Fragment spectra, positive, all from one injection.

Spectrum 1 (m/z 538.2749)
120.0808,"100"(C8H10N+) 162.0914,"94"(C10H12NO+)
116.0706,"89"(C5H10NO2+) 275.1752,"84"(C16H23N2O2+)
303.1695,"48"(C17H23N2O3+) 86.0966,"47"(C5H12N+)
359.1980,"26"(C20H27N2O4+ loss of C6H13NO5) 233.1650,"23"(C14H21N2O+)
264.1228,"23"(C14H18NO4+) 311.1748,"18"(C19H23N2O2+)
261.1591,"16"(C15H21N2O2+) 212.1287,"15"(C11H18NO3+)
128.1068,"13"(C7H14NO+) 246.1124,"11"(C14H16NO3+)
339.1701,"10" 229.1543,"9"(C11H21N2O3+)
282.1333,"7"(C14H20NO5+) 454.2322,"7"(C25H32N3O5+ loss of CH8O4)
110.0714,"7"(C5H8N3+) 84.0444,"7"(C4H6NO+)
164.1069,"6"(C10H14NO+) 257.1650,"6"(C16H21N2O+)
194.1171,"5"(C11H16NO2+) 101.0708,"5"(C4H9N2O+)
230.1385,"5"(C11H20NO4+) 377.2057,"5"(C20H29N2O5+ loss of C6H11NO4)
198.0912,"5"(C13H12NO+) 197.1282,"4"(C10H17N2O2+)
Annotation: Ion C26H40N3O9+, likely [M+H]+ of C26H39N3O9; structure open. Class: Carboxylic acids and derivatives. (p = 0.86). Observed at 3.1 min.
Chance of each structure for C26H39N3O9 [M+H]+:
  CC(C)CC(NC(=O)C(Cc1ccccc1)NCC(=O)C(O)C(O)C(O)CO)C(=O)N1CCCC1C(=O)O (in silico): 12%
  CC(C)CC(NC(=O)C(Cc1ccccc1)NC1OC(CO)C(O)C(O)C1O)C(=O)N1CCCC1C(=O)O (in silico): 3%
  none of these: 85%

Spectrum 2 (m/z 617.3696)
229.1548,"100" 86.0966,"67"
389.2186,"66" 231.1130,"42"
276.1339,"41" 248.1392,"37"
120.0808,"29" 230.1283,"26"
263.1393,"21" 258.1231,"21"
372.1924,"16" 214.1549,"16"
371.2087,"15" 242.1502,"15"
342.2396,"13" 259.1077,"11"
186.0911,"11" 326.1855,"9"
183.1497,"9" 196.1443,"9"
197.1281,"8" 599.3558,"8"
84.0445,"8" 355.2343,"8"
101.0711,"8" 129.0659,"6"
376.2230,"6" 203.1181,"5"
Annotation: By mass alone: 129.0659 C5H9N2O2+, 120.0808 C8H10N+, 101.0711 C4H9N2O+, 86.0966 C5H12N+, 84.0445 C4H6NO+. Tentative formulas, best first: C36H49N4O5+, score 0.15. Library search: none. Observed at 3.1 min.

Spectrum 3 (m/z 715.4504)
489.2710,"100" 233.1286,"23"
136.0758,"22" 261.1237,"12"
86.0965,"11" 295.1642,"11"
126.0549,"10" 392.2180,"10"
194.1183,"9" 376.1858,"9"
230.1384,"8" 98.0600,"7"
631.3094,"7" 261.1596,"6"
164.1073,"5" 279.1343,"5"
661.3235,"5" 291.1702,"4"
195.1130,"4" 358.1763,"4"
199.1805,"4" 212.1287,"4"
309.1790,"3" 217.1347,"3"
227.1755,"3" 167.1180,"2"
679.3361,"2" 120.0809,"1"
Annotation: By mass alone: 164.1073 C10H14NO+, 86.0965 C5H12N+. No confident formula. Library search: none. Observed at 3.1 min.

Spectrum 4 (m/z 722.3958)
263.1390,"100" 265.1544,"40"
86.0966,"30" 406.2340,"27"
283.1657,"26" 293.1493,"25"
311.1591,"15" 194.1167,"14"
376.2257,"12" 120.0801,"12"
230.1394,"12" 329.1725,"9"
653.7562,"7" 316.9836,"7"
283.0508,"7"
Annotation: By mass alone: 120.0801 C8H10N+, 86.0966 C5H12N+. No confident formula. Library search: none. Observed at 3.1 min.

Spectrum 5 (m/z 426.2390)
120.0809,"100"(C8H10N+) 233.1650,"49"(C14H21N2O+ loss of C10H11NO3)
86.0966,"41"(C5H12N+) 261.1598,"14"(C15H21N2O2+ loss of C9H11NO2)
267.1477,"6"(C17H19N2O+ loss of C7H13NO3) 166.0863,"5"(C9H12NO2+)
279.1697,"5"(C15H23N2O3+ loss of C9H9NO) 147.0440,"1"
103.0541,"1"
Annotation: [M+H]+ of C24H31N3O4; a weak lead is Leu-Phe-Phe, CC(C)CC(N)C(=O)NC(Cc1ccccc1)C(=O)NC(Cc1ccccc1)C(=O)O or something close to it. (p = 0.53). Observed at 3.1 min.
Chance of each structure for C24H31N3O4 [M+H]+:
  Phe-Leu-Phe, CC(C)CC(NC(=O)C(N)Cc1ccccc1)C(=O)NC(Cc1ccccc1)C(=O)O: 25%
  Leu-Phe-Phe, CC(C)CC(N)C(=O)NC(Cc1ccccc1)C(=O)NC(Cc1ccccc1)C(=O)O: 14%
  Phe-Phe-Leu, CC(C)CC(NC(=O)C(Cc1ccccc1)NC(=O)C(N)Cc1ccccc1)C(=O)O: 4%
  Phe-Ile-Phe, CCC(C)C(NC(=O)C(N)Cc1ccccc1)C(=O)NC(Cc1ccccc1)C(=O)O: 3%
  none of these: 54%

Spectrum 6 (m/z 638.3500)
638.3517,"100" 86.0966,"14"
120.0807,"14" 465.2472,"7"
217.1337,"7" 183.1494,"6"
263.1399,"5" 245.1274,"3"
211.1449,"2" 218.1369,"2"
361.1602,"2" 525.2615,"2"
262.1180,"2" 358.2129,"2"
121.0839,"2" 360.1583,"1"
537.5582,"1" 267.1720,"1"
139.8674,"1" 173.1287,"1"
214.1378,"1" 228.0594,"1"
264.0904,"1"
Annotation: By mass alone: 120.0807 C8H10N+, 86.0966 C5H12N+. No confident formula. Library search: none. Observed at 3.2 min.

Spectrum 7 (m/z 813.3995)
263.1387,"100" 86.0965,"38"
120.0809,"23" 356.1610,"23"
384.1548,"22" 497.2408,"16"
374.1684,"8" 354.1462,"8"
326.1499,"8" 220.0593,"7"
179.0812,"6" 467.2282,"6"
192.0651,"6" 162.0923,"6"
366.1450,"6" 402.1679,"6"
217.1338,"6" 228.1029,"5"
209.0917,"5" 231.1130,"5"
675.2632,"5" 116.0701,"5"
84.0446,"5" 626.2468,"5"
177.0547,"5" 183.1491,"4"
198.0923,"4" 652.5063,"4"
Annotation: By mass alone: 120.0809 C8H10N+, 86.0965 C5H12N+. No confident formula. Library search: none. Observed at 3.2 min.

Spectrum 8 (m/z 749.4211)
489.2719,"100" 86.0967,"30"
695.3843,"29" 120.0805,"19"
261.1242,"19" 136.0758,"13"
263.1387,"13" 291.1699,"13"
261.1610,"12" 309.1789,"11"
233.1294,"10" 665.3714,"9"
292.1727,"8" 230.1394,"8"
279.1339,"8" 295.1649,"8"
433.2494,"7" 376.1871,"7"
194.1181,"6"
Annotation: By mass alone: 120.0805 C8H10N+, 86.0967 C5H12N+. No confident formula. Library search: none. Observed at 3.2 min.

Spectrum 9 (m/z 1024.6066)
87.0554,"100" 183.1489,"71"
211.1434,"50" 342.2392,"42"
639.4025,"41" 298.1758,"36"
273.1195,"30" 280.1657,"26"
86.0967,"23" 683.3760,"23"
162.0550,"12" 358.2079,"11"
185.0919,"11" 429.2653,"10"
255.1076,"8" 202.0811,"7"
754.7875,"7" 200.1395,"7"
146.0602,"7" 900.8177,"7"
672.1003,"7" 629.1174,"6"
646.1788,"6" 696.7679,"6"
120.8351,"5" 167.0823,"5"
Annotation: By mass alone: 87.0554 C3H7N2O+, 86.0967 C5H12N+. No confident formula. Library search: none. Observed at 3.2 min.

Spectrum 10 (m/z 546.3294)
263.1388,"100"(C14H19N2O3+) 86.0965,"32"(C5H12N+)
143.1179,"14"(C7H15N2O+) 171.1129,"9"(C8H15N2O2+)
376.2234,"6"(C20H30N3O4+ loss of C8H14N2O2) 229.1550,"3"
284.1969,"2" 183.1492,"2"
239.1752,"2" 166.0863,"2"
211.1445,"2" 120.0808,"2"
217.1339,"2" 75.0555,"1"
Annotation: Ion C28H44N5O6+, likely [M+H]+ of C28H43N5O6; structure open. (p = 0.86). Observed at 3.2 min.

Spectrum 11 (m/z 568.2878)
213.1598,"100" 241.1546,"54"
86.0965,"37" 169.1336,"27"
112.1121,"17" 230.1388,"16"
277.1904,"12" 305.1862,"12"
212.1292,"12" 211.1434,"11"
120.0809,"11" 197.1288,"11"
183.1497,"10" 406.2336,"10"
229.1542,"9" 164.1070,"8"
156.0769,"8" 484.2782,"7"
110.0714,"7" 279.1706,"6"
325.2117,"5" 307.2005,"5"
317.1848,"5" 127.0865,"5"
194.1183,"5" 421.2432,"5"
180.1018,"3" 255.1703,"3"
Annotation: By mass alone: 120.0809 C8H10N+, 112.1121 C7H14N+, 86.0965 C5H12N+. No confident formula. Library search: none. Observed at 3.2 min.

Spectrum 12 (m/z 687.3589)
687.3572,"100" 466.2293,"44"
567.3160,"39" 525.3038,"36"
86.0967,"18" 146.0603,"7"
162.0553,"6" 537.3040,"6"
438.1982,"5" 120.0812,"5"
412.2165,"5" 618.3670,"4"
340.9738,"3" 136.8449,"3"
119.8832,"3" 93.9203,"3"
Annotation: By mass alone: 120.0812 C8H10N+, 86.0967 C5H12N+. No confident formula. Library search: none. Observed at 3.3 min.

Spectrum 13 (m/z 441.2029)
177.0547,"100"(C10H9O3+) 86.0965,"92"(C5H12N+)
229.1547,"42"(C11H21N2O3+) 265.1544,"28"(C14H21N2O3+ loss of C10H8O3)
145.0286,"23"(C9H5O2+) 183.1494,"18"(C10H19N2O+)
211.1442,"14"(C11H19N2O2+) 242.1504,"12"
298.1748,"10" 157.0975,"8"(C7H13N2O2+)
280.1631,"6" 185.0919,"6"(C8H13N2O3+)
316.1867,"5" 178.0580,"5"
230.1570,"5" 179.0600,"4"
248.1276,"4"(C14H18NO3+ loss of C10H11NO3) 197.1282,"4"
201.1235,"4" 87.0999,"2"
132.1021,"2" 143.1179,"2"
117.0336,"2" 441.2031,"2"(C24H29N2O6+ precursor)
291.1335,"2" 129.0659,"2"
115.0866,"2" 214.1548,"1"
Annotation: [M+H]+ of C24H28N2O6; probably Diferuloyl putrescine, COc1cc(C=CC(=O)NCCCCNC(=O)C=Cc2ccc(O)c(OC)c2)ccc1O or a near isomer. Class: Cinnamic acids and derivatives. (p = 0.75). Observed at 3.3 min.
Chance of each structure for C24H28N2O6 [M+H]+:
  Diferuloyl putrescine, COc1cc(C=CC(=O)NCCCCNC(=O)C=Cc2ccc(O)c(OC)c2)ccc1O: 43%
  none of these: 57%

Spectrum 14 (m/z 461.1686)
461.1683,"100"(C24H26N2NaO6+ precursor) 177.0547,"46"(C10H9O3+)
268.0935,"10"(C14H15NNaO3+ loss of C10H11NO3) 199.0367,"10"(C10H8NaO3+)
145.0286,"7"(C9H5O2+) 216.0630,"3"(C10H11NNaO3+)
392.1117,"1" 86.0965,"1"
389.7054,"1" 178.9824,"1"
Annotation: Ion C24H26N2NaO6+, likely [M+Na]+ of C24H26N2O6; structure open. Class: Cinnamic acids and derivatives. (p = 0.79). Observed at 3.3 min.
Chance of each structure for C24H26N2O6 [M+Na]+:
  COc1cc(C=CC(=O)NCC=CCNC(=O)C=Cc2ccc(O)c(OC)c2)ccc1O (in silico): 10%
  COc1cc(C=CC(=O)NC2CCC2NC(=O)C=Cc2ccc(O)c(OC)c2)ccc1O (in silico): 5%
  COc1ccc(C=CC(=O)NC2CC(NC(=O)C=Cc3ccc(OC)c(O)c3)C2)cc1O: 4%
  COc1cc(C=CC(=O)N2CCN(C(=O)C=Cc3ccc(O)c(OC)c3)CC2)ccc1O: 3%
  none of these: 78%

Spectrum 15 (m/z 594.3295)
263.1391,"100"(C14H19N2O3+) 191.1184,"20"(C11H15N2O+)
120.0809,"18"(C8H10N+) 86.0964,"16"(C5H12N+)
219.1128,"15"(C12H15N2O2+) 217.1332,"9"(C13H17N2O+)
376.2256,"8" 410.2065,"4"
245.1284,"3" 307.0368,"2"
157.1336,"2" 328.3112,"2"
550.6507,"2" 201.0578,"2"
155.0026,"2" 125.1055,"1"
Annotation: Ion C32H44N5O6+, likely [M+H]+ of C32H43N5O6; structure open. (p = 0.89). Observed at 3.3 min.

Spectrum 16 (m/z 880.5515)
86.0965,"100"(C5H12N+) 229.1548,"54"(C11H21N2O3+)
183.1493,"41"(C10H19N2O+) 526.3235,"40"
298.1756,"37"(C14H24N3O4+) 211.1443,"30"(C11H19N2O2+)
242.1500,"29"(C11H20N3O3+) 316.1866,"19"
652.4030,"17" 185.0923,"13"(C8H13N2O3+)
157.0972,"12"(C7H13N2O2+) 280.1654,"10"(C14H22N3O3+)
197.1286,"8"(C10H17N2O2+) 539.3187,"8"
226.1189,"8"(C10H16N3O3+) 880.5518,"7"(C42H74N9O11+ precursor)
201.1234,"7"(C9H17N2O3+) 339.2026,"6"
634.3946,"6" 311.2072,"6"
327.2394,"6"(C16H31N4O3+) 624.4085,"6"
355.2355,"5" 452.2882,"5"
310.2119,"5"(C16H28N3O3+) 228.1706,"5"(C11H22N3O2+)
214.1552,"4"(C10H20N3O2+) 408.2234,"4"
Annotation: Ion formula probably C42H74N9O11+. (p = 0.57). Observed at 3.4 min.

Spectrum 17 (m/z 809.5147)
229.1548,"100"(C11H21N2O3+) 183.1492,"82"(C10H19N2O+)
298.1756,"81"(C14H24N3O4+) 526.3236,"72"(C25H44N5O7+)
86.0965,"68"(C5H12N+) 211.1442,"59"(C11H19N2O2+)
177.0547,"55"(C10H9O3+) 581.3668,"42"
316.1864,"33" 207.0653,"30"(C11H11O4+)
280.1653,"28"(C14H22N3O3+) 185.0922,"24"(C8H13N2O3+)
143.1178,"24"(C7H15N2O+) 157.0972,"22"(C7H13N2O2+)
171.1128,"19"(C8H15N2O2+) 265.1542,"19"(C14H21N2O3+)
468.2798,"14" 553.3722,"12"
145.0281,"11"(C9H5O2+) 175.0386,"11"(C10H7O3+)
268.1650,"11"(C13H22N3O3+) 284.1964,"11"(C14H26N3O3+)
201.1241,"11"(C9H17N2O3+) 228.1704,"11"(C11H22N3O2+)
266.1861,"10"(C14H24N3O2+) 355.1978,"10"
563.3552,"10" 381.2499,"9"
Annotation: Ion formula probably C39H69N8O10+. (p = 0.56). Observed at 3.4 min.

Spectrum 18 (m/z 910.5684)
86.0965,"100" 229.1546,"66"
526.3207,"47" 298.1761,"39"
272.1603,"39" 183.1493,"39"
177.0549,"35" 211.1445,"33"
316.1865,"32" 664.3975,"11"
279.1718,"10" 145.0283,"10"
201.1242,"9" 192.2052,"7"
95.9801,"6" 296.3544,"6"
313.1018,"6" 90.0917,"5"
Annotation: By mass alone: 90.0917 C4H12NO+, 86.0965 C5H12N+. No confident formula. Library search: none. Observed at 3.4 min.

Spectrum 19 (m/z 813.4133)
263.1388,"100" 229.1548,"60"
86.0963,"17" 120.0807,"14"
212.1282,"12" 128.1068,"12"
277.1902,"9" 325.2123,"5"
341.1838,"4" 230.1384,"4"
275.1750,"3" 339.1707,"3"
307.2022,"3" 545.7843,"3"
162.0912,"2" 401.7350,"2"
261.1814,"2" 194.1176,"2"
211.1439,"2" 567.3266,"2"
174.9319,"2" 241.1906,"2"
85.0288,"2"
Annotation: By mass alone: 120.0807 C8H10N+, 86.0963 C5H12N+. No confident formula. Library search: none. Observed at 3.4 min.

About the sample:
Organism: Zea mays
Instrument: Q-Exactive
Preparation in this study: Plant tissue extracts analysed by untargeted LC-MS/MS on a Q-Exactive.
Material: seed
Treatment: uninoculated control
Time: time point T4
Study: Corn Time Laps II
MassIVE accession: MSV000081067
